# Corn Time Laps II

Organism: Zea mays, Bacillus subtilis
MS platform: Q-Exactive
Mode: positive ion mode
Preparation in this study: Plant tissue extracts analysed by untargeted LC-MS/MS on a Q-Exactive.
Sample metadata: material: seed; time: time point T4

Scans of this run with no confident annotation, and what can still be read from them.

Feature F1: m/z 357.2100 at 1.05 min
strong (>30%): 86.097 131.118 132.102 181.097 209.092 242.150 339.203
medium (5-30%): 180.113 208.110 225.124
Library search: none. No confident formula. Fragments with one fitting formula: 86.097 C5H12N+. Often a marker: 86.097 (leucine or isoleucine immonium); isomers are possible.

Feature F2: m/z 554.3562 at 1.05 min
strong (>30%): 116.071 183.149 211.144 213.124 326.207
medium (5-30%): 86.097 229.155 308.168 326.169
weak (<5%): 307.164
Ion formula probably C27H48N5O7+. Confidence 0.51.
Peaks: 326.207 = C16H28N3O4+; 307.164 = C16H23N2O4+; 229.155 = C11H21N2O3+; 213.124 = C10H17N2O3+; 211.144 = C11H19N2O2+; 183.149 = C10H19N2O+; 116.071 = C5H10NO2+; 86.097 = C5H12N+

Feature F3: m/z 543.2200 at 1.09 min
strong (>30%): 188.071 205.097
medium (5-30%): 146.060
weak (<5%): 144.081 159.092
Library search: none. Ranked ion formulas (unconfirmed): C24H35N2O12+, score 0.20.

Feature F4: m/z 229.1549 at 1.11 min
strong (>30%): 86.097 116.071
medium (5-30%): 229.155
C11H21N2O3+; most likely C11H20N2O3 as [M+H]+. No structure assigned. Confidence 0.99.
Peaks: 229.155 = C11H21N2O3+ (precursor); 116.071 = C5H10NO2+; 86.097 = C5H12N+
Chance of each structure for C11H20N2O3 [M+H]+: H-Ile-Pro-OH, CCC(C)C(N)C(=O)N1CCCC1C(=O)O 29%; Leucylproline, CC(C)CC(N)C(=O)N1CCCC1C(=O)O 17%; something else 54%

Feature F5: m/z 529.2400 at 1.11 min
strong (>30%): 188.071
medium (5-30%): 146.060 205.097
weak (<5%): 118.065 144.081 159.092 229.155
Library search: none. Ranked ion formulas (unconfirmed): C24H37N2O11+, score 0.34.

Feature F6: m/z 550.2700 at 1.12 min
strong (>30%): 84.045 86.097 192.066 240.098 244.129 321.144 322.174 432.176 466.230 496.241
Ion formula probably C22H40N5O11+. This scan alone may not settle the call. Confidence 0.70.
Peaks: 496.241 = C22H34N5O8+ loss of 3 H2O; 432.176 = C21H26N3O7+; 244.129 = C10H18N3O4+; 240.098 = C10H14N3O4+; 192.066 = C10H10NO3+; 86.097 = C5H12N+; 84.045 = C4H6NO+

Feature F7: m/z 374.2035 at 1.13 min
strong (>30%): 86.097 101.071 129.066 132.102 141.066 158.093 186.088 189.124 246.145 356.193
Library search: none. Ranked ion formulas (unconfirmed): C15H28N5O6+, score 0.54. Top candidate: [M+H]+ of C15H27N5O6. If C15H28N5O6+: main product ions: 356.193 C15H26N5O5+, 246.145 C10H20N3O4+, 189.124 C8H17N2O3+, 186.088 C7H12N3O3+, 158.093 C6H12N3O2+, 141.066 C6H9N2O2+, 132.102 C6H14NO2+, 129.066 C5H9N2O2+, 101.071 C4H9N2O+, 86.097 C5H12N+. Precursor loses H2O to 356.193.

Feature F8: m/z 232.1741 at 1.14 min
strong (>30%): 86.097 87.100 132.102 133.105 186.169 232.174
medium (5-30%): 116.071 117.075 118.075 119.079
The ion is C11H23N2O3+. What was isolated is the M+1 isotope of that ion.

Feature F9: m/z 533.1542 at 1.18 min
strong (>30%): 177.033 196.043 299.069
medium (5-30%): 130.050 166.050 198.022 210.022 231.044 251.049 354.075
C20H29N4O11S+; most likely C20H28N4O11S as [M+H]+. No structure assigned. Confidence 0.81.
Peaks: 354.075 = C14H16N3O6S+; 299.069 = C12H15N2O5S+; 210.022 = C9H8NO3S+; 198.022 = C8H8NO3S+; 196.043 = C9H10NO2S+; 166.050 = C8H8NO3+; 130.050 = C5H8NO3+

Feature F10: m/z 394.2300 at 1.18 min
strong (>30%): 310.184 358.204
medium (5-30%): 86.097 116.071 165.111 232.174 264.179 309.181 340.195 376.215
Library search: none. No confident formula. Fragments with one fitting formula: 116.071 C5H10NO2+, 86.097 C5H12N+.

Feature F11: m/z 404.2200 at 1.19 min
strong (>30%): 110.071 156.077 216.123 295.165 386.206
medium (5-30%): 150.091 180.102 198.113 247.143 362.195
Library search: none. Ranked ion formulas (unconfirmed): C21H30N3O5+, score 0.14. Fragments with one fitting formula: 150.091 C9H12NO+.

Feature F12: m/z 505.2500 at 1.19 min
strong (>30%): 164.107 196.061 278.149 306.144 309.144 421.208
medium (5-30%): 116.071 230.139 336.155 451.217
Ion formula probably C21H37N4O10+. Confidence 0.64.
Peaks: 451.217 = C21H31N4O7+ loss of 3 H2O; 309.144 = C15H21N2O5+; 278.149 = C14H20N3O3+; 230.139 = C11H20NO4+; 196.061 = C9H10NO4+; 164.107 = C10H14NO+; 116.071 = C5H10NO2+

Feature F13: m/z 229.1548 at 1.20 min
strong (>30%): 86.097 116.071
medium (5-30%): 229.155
C11H21N2O3+; most likely C11H20N2O3 as [M+H]+. No structure assigned. Class: Carboxylic acids and derivatives. Confidence 0.99.
Peaks: 229.155 = C11H21N2O3+ (precursor); 116.071 = C5H10NO2+; 86.097 = C5H12N+
Chance of each structure for C11H20N2O3 [M+H]+: H-Ile-Pro-OH, CCC(C)C(N)C(=O)N1CCCC1C(=O)O 29%; Leucylproline, CC(C)CC(N)C(=O)N1CCCC1C(=O)O 17%; something else 54%

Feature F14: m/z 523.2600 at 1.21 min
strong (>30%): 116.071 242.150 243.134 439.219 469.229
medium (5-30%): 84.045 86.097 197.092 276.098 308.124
Ion formula probably C21H39N4O11+. Confidence 0.56.
Peaks: 469.229 = C21H33N4O8+ loss of 3 H2O; 276.098 = C13H14N3O4+; 243.134 = C11H19N2O4+; 242.150 = C11H20N3O3+; 197.092 = C9H13N2O3+; 116.071 = C5H10NO2+; 86.097 = C5H12N+; 84.045 = C4H6NO+

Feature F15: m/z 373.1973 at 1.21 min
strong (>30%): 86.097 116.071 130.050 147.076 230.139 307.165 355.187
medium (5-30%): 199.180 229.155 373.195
Ion formula probably C17H29N2O7+. This scan alone may not settle the call. Confidence 0.80.
Peaks: 373.195 = C17H29N2O7+ (precursor); 355.187 = C17H27N2O6+ loss of H2O; 307.165 = C16H23N2O4+ loss of CH6O3; 230.139 = C11H20NO4+; 229.155 = C11H21N2O3+; 199.180 = C11H23N2O+; 147.076 = C5H11N2O3+; 130.050 = C5H8NO3+; 116.071 = C5H10NO2+; 86.097 = C5H12N+

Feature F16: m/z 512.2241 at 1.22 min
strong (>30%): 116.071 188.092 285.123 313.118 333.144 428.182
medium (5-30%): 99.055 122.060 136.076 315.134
C23H34N3O10+; most likely C23H33N3O10 as [M+H]+. No structure assigned. Confidence 0.78.
Peaks: 428.182 = C22H26N3O6+ loss of CH8O4; 333.144 = C17H21N2O5+; 315.134 = C17H19N2O4+; 285.123 = C16H17N2O3+; 188.092 = C8H14NO4+; 136.076 = C8H10NO+; 122.060 = C7H8NO+; 116.071 = C5H10NO2+; 99.055 = C4H7N2O+
Chance of each structure for C23H33N3O10 [M+H]+: CC(NCC(=O)C(O)C(O)C(O)CO)C(=O)NC(Cc1ccc(O)cc1)C(=O)N1CCCC1C(=O)O (in silico) 13%; something else 87%

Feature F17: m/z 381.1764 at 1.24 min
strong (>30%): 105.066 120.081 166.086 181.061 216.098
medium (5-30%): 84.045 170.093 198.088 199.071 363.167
[M+H]+ of C17H24N4O6; probably Ser-Gln-Phe, NC(=O)CCC(NC(=O)C(N)CO)C(=O)NC(Cc1ccccc1)C(=O)O or a near isomer. Confidence 0.70.
Peaks: 363.167 = C17H23N4O5+ loss of H2O; 216.098 = C8H14N3O4+; 199.071 = C8H11N2O4+; 198.088 = C8H12N3O3+; 181.061 = C8H9N2O3+; 170.093 = C7H12N3O2+; 166.086 = C9H12NO2+; 120.081 = C8H10N+; 105.066 = C3H9N2O2+; 84.045 = C4H6NO+
Chance of each structure for C17H24N4O6 [M+H]+: Ser-Gln-Phe, NC(=O)CCC(NC(=O)C(N)CO)C(=O)NC(Cc1ccccc1)C(=O)O 70%; something else 30%

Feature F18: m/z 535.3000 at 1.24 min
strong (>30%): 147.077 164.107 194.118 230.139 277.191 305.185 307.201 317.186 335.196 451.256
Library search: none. Ranked ion formulas (unconfirmed): C28H43N2O8+, score 0.09. Fragments with one fitting formula: 164.107 C10H14NO+, 147.077 C5H11N2O3+.

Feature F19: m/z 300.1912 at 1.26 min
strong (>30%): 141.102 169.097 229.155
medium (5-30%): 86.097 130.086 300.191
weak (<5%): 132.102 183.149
[M+H]+ of C14H25N3O4; a weak lead is Ala-Pro-Ile, CCC(C)C(NC(=O)C1CCCN1C(=O)C(C)N)C(=O)O or something close to it. Confidence 0.52.
Peaks: 300.191 = C14H26N3O4+ (precursor); 229.155 = C11H21N2O3+ loss of C3H5NO; 169.097 = C8H13N2O2+; 141.102 = C7H13N2O+; 130.086 = C6H12NO2+; 86.097 = C5H12N+
Chance of each structure for C14H25N3O4 [M+H]+: Ala-Pro-Ile, CCC(C)C(NC(=O)C1CCCN1C(=O)C(C)N)C(=O)O 39%; Ala-Pro-Leu, CC(C)CC(NC(=O)C1CCCN1C(=O)C(C)N)C(=O)O 18%; something else 43%

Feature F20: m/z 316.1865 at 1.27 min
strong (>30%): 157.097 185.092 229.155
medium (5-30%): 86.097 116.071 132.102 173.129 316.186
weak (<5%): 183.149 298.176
C14H26N3O5+; most likely C14H25N3O5 as [M+H]+. No structure assigned. Confidence 1.00.
Peaks: 316.186 = C14H26N3O5+ (precursor); 298.176 = C14H24N3O4+ loss of H2O; 229.155 = C11H21N2O3+ loss of C3H5NO2; 185.092 = C8H13N2O3+; 173.129 = C8H17N2O2+; 157.097 = C7H13N2O2+; 132.102 = C6H14NO2+; 116.071 = C5H10NO2+; 86.097 = C5H12N+
Chance of each structure for C14H25N3O5 [M+H]+: Ser-Pro-Ile, CCC(C)C(NC(=O)C1CCCN1C(=O)C(N)CO)C(=O)O 30%; Ser-Pro-Leu, CC(C)CC(NC(=O)C1CCCN1C(=O)C(N)CO)C(=O)O 21%; something else 49%

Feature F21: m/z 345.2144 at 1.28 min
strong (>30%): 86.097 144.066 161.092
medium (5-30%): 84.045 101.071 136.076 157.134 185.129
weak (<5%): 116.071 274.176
C15H29N4O5+; most likely C15H28N4O5 as [M+H]+. No structure assigned. Confidence 0.83.
Peaks: 274.176 = C12H24N3O4+ loss of C3H5NO; 185.129 = C9H17N2O2+; 161.092 = C6H13N2O3+; 157.134 = C8H17N2O+; 144.066 = C6H10NO3+; 136.076 = C8H10NO+; 101.071 = C4H9N2O+; 86.097 = C5H12N+; 84.045 = C4H6NO+

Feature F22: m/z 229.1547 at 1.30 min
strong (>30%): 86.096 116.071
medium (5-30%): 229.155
C11H21N2O3+; most likely C11H20N2O3 as [M+H]+. No structure assigned. Confidence 0.99.
Peaks: 229.155 = C11H21N2O3+ (precursor); 116.071 = C5H10NO2+; 86.096 = C5H12N+
Chance of each structure for C11H20N2O3 [M+H]+: H-Ile-Pro-OH, CCC(C)C(N)C(=O)N1CCCC1C(=O)O 29%; Leucylproline, CC(C)CC(N)C(=O)N1CCCC1C(=O)O 17%; something else 54%

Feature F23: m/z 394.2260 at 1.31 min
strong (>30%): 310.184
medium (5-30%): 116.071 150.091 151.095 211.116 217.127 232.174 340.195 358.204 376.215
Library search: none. Ranked ion formulas (unconfirmed): C18H36NO6S+, score 0.45. Precursor loses H2O to 376.215, 2 H2O to 358.204, 3 H2O to 340.195. Fragments with one fitting formula: 150.091 C9H12NO+, 116.071 C5H10NO2+.

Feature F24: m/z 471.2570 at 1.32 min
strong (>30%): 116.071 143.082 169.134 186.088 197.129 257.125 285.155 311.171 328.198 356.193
Ion formula probably C20H35N6O7+. Confidence 0.59.
Peaks: 356.193 = C15H26N5O5+; 328.198 = C14H26N5O4+; 311.171 = C14H23N4O4+; 285.155 = C12H21N4O4+; 257.125 = C10H17N4O4+; 197.129 = C10H17N2O2+; 186.088 = C7H12N3O3+; 169.134 = C9H17N2O+; 143.082 = C6H11N2O2+; 116.071 = C5H10NO2+

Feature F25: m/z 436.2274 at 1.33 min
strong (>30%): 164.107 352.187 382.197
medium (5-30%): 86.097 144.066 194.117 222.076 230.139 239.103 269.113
C18H34N3O9+; most likely C18H33N3O9 as [M+H]+. No structure assigned. Confidence 0.77.
Peaks: 382.197 = C18H28N3O6+ loss of 3 H2O; 352.187 = C17H26N3O5+ loss of CH8O4; 239.103 = C11H15N2O4+; 230.139 = C11H20NO4+; 222.076 = C11H12NO4+; 194.117 = C11H16NO2+; 164.107 = C10H14NO+; 144.066 = C6H10NO3+; 86.097 = C5H12N+

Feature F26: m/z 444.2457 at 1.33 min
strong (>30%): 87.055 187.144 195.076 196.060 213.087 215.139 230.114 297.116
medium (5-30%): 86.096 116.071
Ion formula probably C19H34N5O7+. Confidence 0.61.
Peaks: 230.114 = C9H16N3O4+; 215.139 = C10H19N2O3+; 213.087 = C9H13N2O4+; 196.060 = C9H10NO4+; 195.076 = C9H11N2O3+; 187.144 = C9H19N2O2+; 116.071 = C5H10NO2+; 87.055 = C3H7N2O+; 86.096 = C5H12N+

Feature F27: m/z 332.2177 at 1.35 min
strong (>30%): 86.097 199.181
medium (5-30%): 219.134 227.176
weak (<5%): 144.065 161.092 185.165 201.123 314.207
C15H30N3O5+; most likely C15H29N3O5 as [M+H]+. No structure assigned. Confidence 0.97.
Peaks: 227.176 = C12H23N2O2+; 219.134 = C9H19N2O4+; 199.181 = C11H23N2O+; 86.097 = C5H12N+
Chance of each structure for C15H29N3O5 [M+H]+: Ile-Ile-Ser, CCC(C)C(N)C(=O)NC(C(=O)NC(CO)C(=O)O)C(C)CC 9%; Ile-Leu-Ser, CCC(C)C(N)C(=O)NC(CC(C)C)C(=O)NC(CO)C(=O)O 8%; Leu-Ile-Ser, CCC(C)C(NC(=O)C(N)CC(C)C)C(=O)NC(CO)C(=O)O 7%; Leu-Leu-Ser, CC(C)CC(N)C(=O)NC(CC(C)C)C(=O)NC(CO)C(=O)O 5%; something else 71%

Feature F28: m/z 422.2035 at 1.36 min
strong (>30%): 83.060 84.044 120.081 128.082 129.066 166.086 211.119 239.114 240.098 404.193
[M+H]+ of C19H27N5O6; probably Gln-Gln-Phe, NC(=O)CCC(N)C(=O)NC(CCC(N)=O)C(=O)NC(Cc1ccccc1)C(=O)O or a near isomer. Confidence 0.72.
Peaks: 404.193 = C19H26N5O5+ loss of H2O; 240.098 = C10H14N3O4+; 239.114 = C10H15N4O3+; 211.119 = C9H15N4O2+; 166.086 = C9H12NO2+; 129.066 = C5H9N2O2+; 128.082 = C5H10N3O+; 120.081 = C8H10N+; 84.044 = C4H6NO+; 83.060 = C4H7N2+
Chance of each structure for C19H27N5O6 [M+H]+: Gln-Gln-Phe, NC(=O)CCC(N)C(=O)NC(CCC(N)=O)C(=O)NC(Cc1ccccc1)C(=O)O 72%; something else 28%

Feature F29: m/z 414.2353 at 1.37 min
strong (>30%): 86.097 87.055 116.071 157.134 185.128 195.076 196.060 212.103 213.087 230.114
C18H32N5O6+; most likely C18H31N5O6 as [M+H]+. No structure assigned. Confidence 0.83.
Peaks: 230.114 = C9H16N3O4+; 213.087 = C9H13N2O4+; 212.103 = C9H14N3O3+; 196.060 = C9H10NO4+; 195.076 = C9H11N2O3+; 185.128 = C9H17N2O2+; 157.134 = C8H17N2O+; 116.071 = C5H10NO2+; 87.055 = C3H7N2O+; 86.097 = C5H12N+

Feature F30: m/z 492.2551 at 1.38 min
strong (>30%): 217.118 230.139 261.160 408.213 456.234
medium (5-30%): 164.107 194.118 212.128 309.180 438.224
Ion formula probably C21H38N3O10+. Confidence 0.63.
Peaks: 456.234 = C21H34N3O8+ loss of 2 H2O; 438.224 = C21H32N3O7+ loss of 3 H2O; 408.213 = C20H30N3O6+ loss of CH8O4; 309.180 = C16H25N2O4+; 261.160 = C15H21N2O2+; 230.139 = C11H20NO4+; 217.118 = C9H17N2O4+; 212.128 = C11H18NO3+; 194.118 = C11H16NO2+; 164.107 = C10H14NO+
